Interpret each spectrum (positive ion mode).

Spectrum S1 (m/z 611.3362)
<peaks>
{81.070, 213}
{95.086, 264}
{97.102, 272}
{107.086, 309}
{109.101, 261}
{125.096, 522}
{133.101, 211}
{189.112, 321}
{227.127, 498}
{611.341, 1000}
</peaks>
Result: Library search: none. Candidate ion formulas, none certain: C39H47O6+ (score 0.41, explains 96%). Fragments with one fitting formula: 109.101 C8H13+, 107.086 C8H11+, 97.102 C7H13+, 95.086 C7H11+, 81.070 C6H9+. Retention time: 296 s.

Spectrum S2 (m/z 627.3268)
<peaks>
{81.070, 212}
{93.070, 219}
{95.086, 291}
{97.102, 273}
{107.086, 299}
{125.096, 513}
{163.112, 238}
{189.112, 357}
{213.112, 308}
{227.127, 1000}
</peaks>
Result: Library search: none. Candidate ion formulas, none certain: C34H47N2O9+ (score 0.22, explains 96%). Fragments with one fitting formula: 107.086 C8H11+, 97.102 C7H13+, 95.086 C7H11+, 93.070 C7H9+, 81.070 C6H9+. Retention time: 300 s.

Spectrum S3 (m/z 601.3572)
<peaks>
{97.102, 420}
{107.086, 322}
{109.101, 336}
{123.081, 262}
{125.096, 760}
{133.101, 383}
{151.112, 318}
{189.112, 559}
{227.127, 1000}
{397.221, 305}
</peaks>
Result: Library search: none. Candidate ion formulas, none certain: C31H53O11+ (score 0.83, explains 96%). Top candidate: [M+H]+ of C31H52O11. Assuming C31H53O11+: fragment formulas: 397.221 C21H33O7+, 227.127 C12H19O4+, 189.112 C9H17O4+, 151.112 C10H15O+, 109.101 C8H13+, 107.086 C8H11+, 97.102 C7H13+. Retention time: 300 s.

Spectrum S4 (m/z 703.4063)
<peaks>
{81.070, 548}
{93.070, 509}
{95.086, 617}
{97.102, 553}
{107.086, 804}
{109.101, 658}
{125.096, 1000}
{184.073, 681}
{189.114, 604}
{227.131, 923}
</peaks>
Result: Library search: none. No confident formula. Fragments with one fitting formula: 109.101 C8H13+, 107.086 C8H11+, 97.102 C7H13+, 95.086 C7H11+, 93.070 C7H9+, 81.070 C6H9+. Retention time: 301 s.

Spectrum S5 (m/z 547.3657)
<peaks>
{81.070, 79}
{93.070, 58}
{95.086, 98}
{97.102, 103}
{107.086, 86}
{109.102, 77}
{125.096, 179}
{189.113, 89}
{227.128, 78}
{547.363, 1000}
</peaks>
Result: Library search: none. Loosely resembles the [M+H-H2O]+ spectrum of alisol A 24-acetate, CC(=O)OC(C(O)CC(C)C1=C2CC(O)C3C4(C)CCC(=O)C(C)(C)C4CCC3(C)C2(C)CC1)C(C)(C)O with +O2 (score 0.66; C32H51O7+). No confident formula. Fragments with one fitting formula: 109.102 C8H13+, 107.086 C8H11+, 97.102 C7H13+, 95.086 C7H11+, 93.070 C7H9+, 81.070 C6H9+. Retention time: 304 s.

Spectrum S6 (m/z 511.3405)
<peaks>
{81.070, 80} = C6H9+
{93.070, 91} = C7H9+
{95.086, 179} = C7H11+
{99.044, 82} = C5H7O2+
{107.086, 130} = C8H11+
{109.102, 161} = C8H13+
{125.096, 149}
{127.112, 86} = C8H15O+
{467.261, 88}
{511.340, 1000} = precursor
</peaks>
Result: Best ion formula, uncertain: C30H48NaO5+. Estimated probability 0.62. Retention time: 306 s.

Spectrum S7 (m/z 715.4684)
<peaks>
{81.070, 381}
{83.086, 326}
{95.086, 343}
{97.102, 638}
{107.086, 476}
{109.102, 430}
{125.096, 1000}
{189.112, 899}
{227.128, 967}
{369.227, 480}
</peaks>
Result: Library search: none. No confident formula. Fragments with one fitting formula: 109.102 C8H13+, 107.086 C8H11+, 97.102 C7H13+, 95.086 C7H11+, 83.086 C6H11+, 81.070 C6H9+. Retention time: 310 s.

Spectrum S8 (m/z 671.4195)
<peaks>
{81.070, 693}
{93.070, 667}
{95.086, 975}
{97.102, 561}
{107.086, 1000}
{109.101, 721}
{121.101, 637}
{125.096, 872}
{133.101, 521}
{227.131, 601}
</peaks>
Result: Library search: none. No confident formula. Fragments with one fitting formula: 109.101 C8H13+, 107.086 C8H11+, 97.102 C7H13+, 95.086 C7H11+, 93.070 C7H9+, 81.070 C6H9+. Retention time: 310 s.

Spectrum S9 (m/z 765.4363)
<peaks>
{95.086, 179} = C7H11+
{97.102, 193} = C7H13+
{107.086, 179} = C8H11+
{109.101, 157} = C8H13+
{125.096, 314}
{189.114, 164}
{227.127, 373} = C12H19O4+
{351.214, 160} = C18H32NaO5+
{577.336, 154}
{765.438, 1000} = precursor
</peaks>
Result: Ion C39H66NaO13+, likely [M+Na]+ of C39H66O13; structure open. This ion alone may not settle the call. Estimated probability 0.76. Retention time: 310 s.

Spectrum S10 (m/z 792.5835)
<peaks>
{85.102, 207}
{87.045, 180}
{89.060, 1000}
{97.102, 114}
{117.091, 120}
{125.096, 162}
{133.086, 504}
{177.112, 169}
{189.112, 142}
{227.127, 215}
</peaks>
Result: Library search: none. No confident formula. Fragments with one fitting formula: 117.091 C6H13O2+, 97.102 C7H13+, 89.060 C4H9O2+, 87.045 C4H7O2+, 85.102 C6H13+. Commonly read as 89.060 (polyethylene glycol unit), though other structures fit. Retention time: 311 s.

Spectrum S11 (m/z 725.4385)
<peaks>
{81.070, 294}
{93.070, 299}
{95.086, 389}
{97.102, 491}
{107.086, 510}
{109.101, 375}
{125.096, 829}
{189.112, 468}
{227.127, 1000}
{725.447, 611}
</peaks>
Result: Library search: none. Candidate ion formulas, none certain: C39H66O10P+ (score 0.27, explains 100%); C46H61O7+ (score 0.10, explains 100%). Fragments with one fitting formula: 109.101 C8H13+, 107.086 C8H11+, 97.102 C7H13+, 95.086 C7H11+, 93.070 C7H9+, 81.070 C6H9+. Retention time: 312 s.

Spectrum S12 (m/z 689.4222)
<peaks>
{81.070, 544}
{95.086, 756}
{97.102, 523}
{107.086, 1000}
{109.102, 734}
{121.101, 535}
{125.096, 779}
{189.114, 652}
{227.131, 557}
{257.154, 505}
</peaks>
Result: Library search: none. No confident formula. Fragments with one fitting formula: 109.102 C8H13+, 107.086 C8H11+, 97.102 C7H13+, 95.086 C7H11+, 81.070 C6H9+. Retention time: 314 s.

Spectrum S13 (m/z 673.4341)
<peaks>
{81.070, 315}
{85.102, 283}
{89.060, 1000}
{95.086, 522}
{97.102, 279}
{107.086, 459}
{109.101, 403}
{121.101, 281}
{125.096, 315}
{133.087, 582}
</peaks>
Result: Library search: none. No confident formula. Fragments with one fitting formula: 109.101 C8H13+, 107.086 C8H11+, 97.102 C7H13+, 95.086 C7H11+, 89.060 C4H9O2+, 85.102 C6H13+, 81.070 C6H9+. Commonly read as 89.060 (polyethylene glycol unit), though other structures fit. Retention time: 320 s.

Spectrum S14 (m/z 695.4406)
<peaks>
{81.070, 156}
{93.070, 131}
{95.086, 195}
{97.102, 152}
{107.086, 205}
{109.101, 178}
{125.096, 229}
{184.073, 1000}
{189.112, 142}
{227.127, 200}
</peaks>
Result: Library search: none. Candidate ion formulas, none certain: C44H59N2O5+ (score 0.11, explains 94%). Fragments with one fitting formula: 109.101 C8H13+, 107.086 C8H11+, 97.102 C7H13+, 95.086 C7H11+, 93.070 C7H9+, 81.070 C6H9+. Retention time: 321 s.

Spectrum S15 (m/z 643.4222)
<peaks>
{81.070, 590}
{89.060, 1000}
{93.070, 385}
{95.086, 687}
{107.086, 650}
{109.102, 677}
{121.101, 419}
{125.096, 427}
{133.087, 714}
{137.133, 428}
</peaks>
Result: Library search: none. No confident formula. Fragments with one fitting formula: 137.133 C10H17+, 109.102 C8H13+, 107.086 C8H11+, 95.086 C7H11+, 93.070 C7H9+, 89.060 C4H9O2+, 81.070 C6H9+. Commonly read as 89.060 (polyethylene glycol unit), though other structures fit. Retention time: 322 s.

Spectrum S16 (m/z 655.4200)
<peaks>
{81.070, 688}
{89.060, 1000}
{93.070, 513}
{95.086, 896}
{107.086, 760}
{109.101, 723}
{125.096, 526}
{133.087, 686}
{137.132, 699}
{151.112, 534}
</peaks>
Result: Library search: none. Candidate ion formulas, none certain: C39H59O8+ (score 0.86, explains 90%). Top candidate: [M+H]+ of C39H58O8. Assuming C39H59O8+: fragments: 151.112 C10H15O+, 137.132 C10H17+, 109.101 C8H13+, 107.086 C8H11+, 95.086 C7H11+, 93.070 C7H9+, 81.070 C6H9+. Retention time: 323 s.

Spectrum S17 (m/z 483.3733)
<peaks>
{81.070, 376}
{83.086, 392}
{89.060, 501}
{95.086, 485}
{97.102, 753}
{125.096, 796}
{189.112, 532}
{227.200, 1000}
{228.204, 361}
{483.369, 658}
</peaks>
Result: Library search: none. No confident formula. Fragments with one fitting formula: 97.102 C7H13+, 95.086 C7H11+, 89.060 C4H9O2+, 83.086 C6H11+, 81.070 C6H9+. Commonly read as 89.060 (polyethylene glycol unit), though other structures fit. Retention time: 324 s.

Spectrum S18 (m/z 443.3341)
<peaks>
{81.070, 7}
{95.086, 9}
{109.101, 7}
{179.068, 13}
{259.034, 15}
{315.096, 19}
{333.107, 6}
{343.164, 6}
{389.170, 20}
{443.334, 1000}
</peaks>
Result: The ion is C23H48NaO6+. This ion alone may not settle the call. Retention time: 334 s.

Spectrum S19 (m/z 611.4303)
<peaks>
{81.070, 605} = C6H9+
{89.060, 853}
{95.086, 1000} = C7H11+
{107.086, 688} = C8H11+
{109.101, 679} = C8H13+
{121.101, 483}
{133.086, 476}
{137.132, 742} = C10H17+
{229.159, 477} = C16H21O+
{435.326, 449} = C30H43O2+
</peaks>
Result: Best ion formula, uncertain: C38H59O6+. Estimated probability 0.78. Retention time: 337 s.

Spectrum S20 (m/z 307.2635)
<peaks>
{81.070, 928} = C6H9+
{83.086, 227} = C6H11+
{85.102, 266} = C6H13+
{89.060, 352}
{95.086, 1000} = C7H11+
{107.071, 561}
{109.101, 569} = C8H13+
{121.101, 236}
{123.117, 311} = C9H15+
{307.263, 283} = precursor
</peaks>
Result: Ion C20H35O2+, likely [M+H]+ of C20H34O2; structure open. Estimated probability 0.94. Retention time: 338 s.

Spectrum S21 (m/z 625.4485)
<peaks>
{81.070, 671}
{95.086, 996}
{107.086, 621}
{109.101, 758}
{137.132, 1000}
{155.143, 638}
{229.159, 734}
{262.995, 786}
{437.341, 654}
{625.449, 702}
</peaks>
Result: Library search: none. No confident formula. Fragments with one fitting formula: 137.132 C10H17+, 109.101 C8H13+, 107.086 C8H11+, 95.086 C7H11+, 81.070 C6H9+. Retention time: 341 s.

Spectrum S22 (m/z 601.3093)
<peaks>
{81.070, 83} = C6H9+
{95.086, 100} = C7H11+
{109.101, 76} = C8H13+
{179.068, 155} = C8H12NaO3+
{259.034, 217} = C8H13NaO6P+
{315.096, 376} = C12H21NaO6P+
{499.243, 157} = C23H41NaO8P+
{527.238, 136} = C24H41NaO9P+ (loss of C4H10O)
{545.249, 85} = C24H43NaO10P+ (loss of C4H8)
{601.310, 1000} = precursor
</peaks>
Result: Ion C28H51NaO10P+, likely [M+Na]+ of C28H51O10P; structure open. This scan alone may not settle the call. Estimated probability 0.75. Retention time: 344 s.

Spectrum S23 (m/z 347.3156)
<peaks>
{83.087, 42}
{85.102, 216} = C6H13+
{89.060, 1000}
{90.064, 41}
{95.086, 62} = C7H11+
{97.102, 44}
{107.071, 68} = C4H11O3+
{109.103, 42}
{133.086, 172}
{151.096, 341} = C6H15O4+
</peaks>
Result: [M+H]+ of C20H42O4; probably 2-[2-(2-tetradecoxyethoxy)ethoxy]ethanol, CCCCCCCCCCCCCCOCCOCCOCCO or a near isomer. Estimated probability 0.71. Retention time: 349 s.
Candidates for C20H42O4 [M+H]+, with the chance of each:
- 2-[2-(2-tetradecoxyethoxy)ethoxy]ethanol, CCCCCCCCCCCCCCOCCOCCOCCO 0.71
- not listed 0.29

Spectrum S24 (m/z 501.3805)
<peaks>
{81.070, 303} = C6H9+
{95.086, 405} = C7H11+
{97.102, 532} = C7H13+
{125.096, 629}
{189.112, 611} = C9H17O4+
{227.128, 1000} = C12H19O4+
{245.138, 534} = C12H21O5+
{313.273, 651} = C19H37O3+
{483.368, 521} = C28H51O6+ (loss of H2O)
{501.376, 470} = precursor
</peaks>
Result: Best ion formula, uncertain: C28H53O7+. Retention time: 351 s.

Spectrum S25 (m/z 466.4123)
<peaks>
{81.070, 61} = C6H9+
{85.102, 362} = C6H13+
{89.060, 1000}
{95.086, 72} = C7H11+
{97.102, 57} = C7H13+
{117.091, 78} = C6H13O2+
{133.086, 568}
{177.112, 95}
{239.149, 387} = C10H23O6+
{449.385, 127} = C25H53O6+ (loss of NH3)
</peaks>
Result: [M+NH4]+ of C25H52O6; a weak lead is CCCCCCCCCCCCCCCOCCOCCOCCOCCOCCO or something close to it. Estimated probability 0.52. Retention time: 352 s.
Candidates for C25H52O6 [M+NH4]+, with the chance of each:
- CCCCCCCCCCCCCCCOCCOCCOCCOCCOCCO 0.52
- not listed 0.48

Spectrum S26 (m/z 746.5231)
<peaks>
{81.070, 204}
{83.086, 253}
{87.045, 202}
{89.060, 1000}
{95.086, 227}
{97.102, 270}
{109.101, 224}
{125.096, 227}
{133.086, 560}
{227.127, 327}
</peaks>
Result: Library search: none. Candidate ion formulas, none certain: C43H72NO9+ (score 0.15, explains 97%). Fragments with one fitting formula: 109.101 C8H13+, 97.102 C7H13+, 95.086 C7H11+, 89.060 C4H9O2+, 87.045 C4H7O2+, 83.086 C6H11+, 81.070 C6H9+. Commonly read as 89.060 (polyethylene glycol unit), though other structures fit. Retention time: 353 s.

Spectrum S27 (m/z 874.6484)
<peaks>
{85.102, 83} = C6H13+
{87.045, 149} = C4H7O2+
{89.060, 576} = C4H9O2+
{115.112, 88} = C7H15O+
{117.091, 154} = C6H13O2+
{133.086, 333}
{173.153, 164} = C10H21O2+
{177.112, 103} = C8H17O4+
{311.294, 1000} = C20H39O2+
{312.297, 217}
</peaks>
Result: Ion C44H92NO15+, likely [M+NH4]+ of C44H88O15; structure open. Estimated probability 0.85. Retention time: 356 s.
Candidates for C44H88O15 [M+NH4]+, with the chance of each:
- CCCCCCCCCCCCCCCCCC(=O)OCCOCCOCCOCCOCCOCCOCCOCCOCCOCCOCCOCCOCCO (in silico) 0.22
- not listed 0.78

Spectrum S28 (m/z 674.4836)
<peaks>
{83.086, 510} = C6H11+
{97.102, 417} = C7H13+
{125.096, 661}
{175.097, 444} = C8H15O4+
{189.112, 530} = C9H17O4+
{213.112, 887} = C11H17O4+
{227.127, 1000} = C12H19O4+
{383.206, 669}
{401.216, 527} = C20H33O8+
{483.367, 450} = C28H51O6+
</peaks>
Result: Best ion formula, uncertain: C36H68NO10+. Retention time: 357 s.

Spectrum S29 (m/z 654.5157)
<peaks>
{81.070, 43} = C6H9+
{85.102, 61} = C6H13+
{89.060, 349}
{95.086, 54} = C7H11+
{97.102, 43} = C7H13+
{109.101, 40} = C8H13+
{133.086, 204}
{177.112, 61}
{311.294, 1000} = C20H39O2+
{312.297, 255}
</peaks>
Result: [M+NH4]+ of C34H68O10; probably CCCCCCCCCCCCCCCCCC(=O)OCCOCCOCCOCCOCCOCCOCCOCCO or a near isomer. Estimated probability 0.71. Retention time: 358 s.
Candidates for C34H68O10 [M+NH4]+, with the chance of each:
- CCCCCCCCCCCCCCCCCC(=O)OCCOCCOCCOCCOCCOCCOCCOCCO 0.71
- not listed 0.29

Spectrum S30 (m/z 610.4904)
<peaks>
{81.070, 49} = C6H9+
{83.086, 46} = C6H11+
{85.102, 95} = C6H13+
{89.060, 485}
{97.102, 53} = C7H13+
{133.086, 286}
{171.138, 52} = C10H19O2+
{177.112, 92}
{311.294, 1000} = C20H39O2+
{312.297, 248}
</peaks>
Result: [M+NH4]+ of C32H64O9; a weak lead is CCCCCCCCCCCCCCCCCC(=O)OCCOCCOCCOCCOCCOCCOCCO or something close to it. Estimated probability 0.65. Retention time: 359 s.
Candidates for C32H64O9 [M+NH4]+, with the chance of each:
- CCCCCCCCCCCCCCCCCC(=O)OCCOCCOCCOCCOCCOCCOCCO 0.65
- not listed 0.35

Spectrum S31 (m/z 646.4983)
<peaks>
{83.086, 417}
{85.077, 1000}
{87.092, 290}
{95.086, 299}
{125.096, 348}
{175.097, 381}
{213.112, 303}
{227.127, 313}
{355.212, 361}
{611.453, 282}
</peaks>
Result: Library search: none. No confident formula. Fragments with one fitting formula: 95.086 C7H11+, 87.092 C4H11N2+, 85.077 C4H9N2+, 83.086 C6H11+. Retention time: 360 s.

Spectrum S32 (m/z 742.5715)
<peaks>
{81.070, 33}
{87.045, 35}
{89.060, 243} = C4H9O2+
{95.086, 34}
{97.102, 37}
{133.086, 135}
{177.112, 52} = C8H17O4+
{311.261, 47}
{311.294, 1000} = C20H39O2+
{312.297, 234}
</peaks>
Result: [M+NH4]+ of C38H76O12; a weak lead is CCCCCCCCCCCCCCCCCC(=O)OCCOCCOCCOCCOCCOCCOCCOCCOCCOCCO or something close to it. Estimated probability 0.66. Retention time: 360 s.
Candidates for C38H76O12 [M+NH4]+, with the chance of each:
- CCCCCCCCCCCCCCCCCC(=O)OCCOCCOCCOCCOCCOCCOCCOCCOCCOCCO 0.66
- not listed 0.34

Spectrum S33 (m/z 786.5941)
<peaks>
{87.045, 51} = C4H7O2+
{89.060, 253} = C4H9O2+
{95.086, 40}
{109.102, 34}
{115.076, 34}
{117.091, 40} = C6H13O2+
{133.086, 175}
{177.112, 58} = C8H17O4+
{311.294, 1000} = C20H39O2+
{312.297, 247}
</peaks>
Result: [M+NH4]+ of C40H80O13; a weak lead is CCCCCCCCCCCCCCCCCC(=O)OCCOCCOCCOCCOCCOCCOCCOCCOCCOCCOCCO or something close to it. Estimated probability 0.66. Retention time: 360 s.
Candidates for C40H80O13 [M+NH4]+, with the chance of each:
- CCCCCCCCCCCCCCCCCC(=O)OCCOCCOCCOCCOCCOCCOCCOCCOCCOCCOCCO 0.66
- not listed 0.34

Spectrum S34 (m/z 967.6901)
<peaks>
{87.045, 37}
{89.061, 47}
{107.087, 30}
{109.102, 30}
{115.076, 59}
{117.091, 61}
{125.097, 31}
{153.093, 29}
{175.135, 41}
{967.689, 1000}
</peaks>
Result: Best ion formula, uncertain: C49H100NaO16+. This ion alone may not settle the call. Retention time: 362 s.

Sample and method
Source given for the study: environmental samples
Mass spectrometer: Q-Exactive
Preparation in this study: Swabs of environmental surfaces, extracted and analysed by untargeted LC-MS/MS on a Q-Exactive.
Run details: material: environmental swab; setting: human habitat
Project: MS Human Habitat Group 2
